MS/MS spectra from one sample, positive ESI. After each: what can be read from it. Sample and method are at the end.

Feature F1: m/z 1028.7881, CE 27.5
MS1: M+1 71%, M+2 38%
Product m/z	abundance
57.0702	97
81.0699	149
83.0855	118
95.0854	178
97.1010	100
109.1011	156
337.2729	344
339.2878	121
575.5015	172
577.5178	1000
Low-mass fragments fit 109.1011 C8H13+, 97.1010 C7H13+, 95.0854 C7H11+, 83.0855 C6H11+, 81.0699 C6H9+, 57.0702 C4H9+. Observed at 1323 s.

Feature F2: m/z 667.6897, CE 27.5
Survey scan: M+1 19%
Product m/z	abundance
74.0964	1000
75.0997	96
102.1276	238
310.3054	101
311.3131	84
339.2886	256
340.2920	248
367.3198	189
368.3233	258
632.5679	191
Low-mass fragments fit 102.1276 C6H16N+, 74.0964 C4H12N+. Observed at 1324 s.

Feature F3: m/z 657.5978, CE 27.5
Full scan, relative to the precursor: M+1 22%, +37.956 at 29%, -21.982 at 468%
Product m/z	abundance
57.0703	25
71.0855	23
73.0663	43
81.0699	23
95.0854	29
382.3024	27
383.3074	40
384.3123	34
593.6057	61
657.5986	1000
Low-mass fragments fit 95.0854 C7H11+, 81.0699 C6H9+, 71.0855 C5H11+, 57.0703 C4H9+. Observed at 1324 s.

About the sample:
Mass spectrometer: Thermo Q Exactive Orbitrap
Sample metadata: method: positive mode; run type: pooled QC; genotype: WT; treatment: Control Diet; chromatography: Reversed phase; Imtakt Cadenza CD-C18 (150 x 2.1mm, 3um); material: Heart
Study: Effect of high fat diet on heart lipidome in CHCHD10 mutant mice
